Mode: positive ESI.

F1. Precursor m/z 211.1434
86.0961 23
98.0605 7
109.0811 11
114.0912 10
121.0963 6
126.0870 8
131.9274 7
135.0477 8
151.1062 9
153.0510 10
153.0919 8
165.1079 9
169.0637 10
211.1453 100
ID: Ion formula probably C11H19N2O2+. This scan alone may not settle the call. RT = 7.8 min

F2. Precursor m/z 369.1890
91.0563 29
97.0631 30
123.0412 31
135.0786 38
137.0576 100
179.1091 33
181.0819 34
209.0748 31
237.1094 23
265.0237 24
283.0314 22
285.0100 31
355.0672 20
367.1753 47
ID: Ion formula probably C19H29O7+. The call may need more than this one scan. Some main peaks are unassigned, so the spectrum may be mixed. RT = 7.8 min

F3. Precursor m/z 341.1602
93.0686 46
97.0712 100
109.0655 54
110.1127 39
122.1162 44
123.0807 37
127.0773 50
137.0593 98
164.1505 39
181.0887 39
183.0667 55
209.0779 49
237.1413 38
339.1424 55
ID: By mass alone: 109.0655 C7H9O+. RT = 7.9 min

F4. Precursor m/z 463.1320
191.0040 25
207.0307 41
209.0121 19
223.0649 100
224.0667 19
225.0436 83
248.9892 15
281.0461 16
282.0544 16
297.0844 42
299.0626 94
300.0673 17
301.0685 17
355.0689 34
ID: Ion formula probably C23H22F3N2O3S+. Confidence 0.81. RT = 7.9 min.
Assigned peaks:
  m/z 355.0689 C19H10F3N2O2+
  m/z 282.0544 C17H7F3N+
  m/z 207.0307 C5H10F3O3S+

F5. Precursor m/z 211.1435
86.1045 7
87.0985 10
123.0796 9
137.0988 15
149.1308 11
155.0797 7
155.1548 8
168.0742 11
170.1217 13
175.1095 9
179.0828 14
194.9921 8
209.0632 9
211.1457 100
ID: Ion formula probably C11H19N2O2+. This scan alone may not settle the call. RT = 7.9 min

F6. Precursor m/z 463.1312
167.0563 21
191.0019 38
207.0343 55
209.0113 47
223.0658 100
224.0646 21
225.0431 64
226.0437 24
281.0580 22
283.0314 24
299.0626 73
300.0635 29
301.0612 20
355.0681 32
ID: Ion formula probably C23H22F3N2O3S+. Confidence 0.80. RT = 7.9 min.
Assigned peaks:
  m/z 223.0658 C14H8FN2+

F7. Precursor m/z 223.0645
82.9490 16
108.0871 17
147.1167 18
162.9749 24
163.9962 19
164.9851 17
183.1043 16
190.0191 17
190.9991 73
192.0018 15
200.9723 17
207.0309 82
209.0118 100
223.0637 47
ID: Not annotated. RT = 8.0 min

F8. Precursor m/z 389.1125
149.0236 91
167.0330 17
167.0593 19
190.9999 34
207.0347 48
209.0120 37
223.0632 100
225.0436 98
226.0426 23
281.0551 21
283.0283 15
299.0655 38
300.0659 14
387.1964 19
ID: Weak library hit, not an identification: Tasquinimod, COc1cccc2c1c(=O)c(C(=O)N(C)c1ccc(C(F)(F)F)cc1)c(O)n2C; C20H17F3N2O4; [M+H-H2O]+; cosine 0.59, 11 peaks. RT = 8.0 min

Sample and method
Organism or sample type: Eggerthella lenta
Instrument: maXis
Study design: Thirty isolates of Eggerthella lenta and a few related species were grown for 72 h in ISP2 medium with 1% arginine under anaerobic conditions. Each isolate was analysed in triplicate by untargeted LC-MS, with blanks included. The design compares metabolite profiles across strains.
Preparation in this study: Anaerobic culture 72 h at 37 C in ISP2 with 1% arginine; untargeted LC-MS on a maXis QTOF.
Strain: DSM11863
Method: maXis
Time: 72 h
Setting: anaerobic, 37 C
Medium: ISP2 with 1% arginine
Title: UCSF E lenta cultures of 30 isolates
Repository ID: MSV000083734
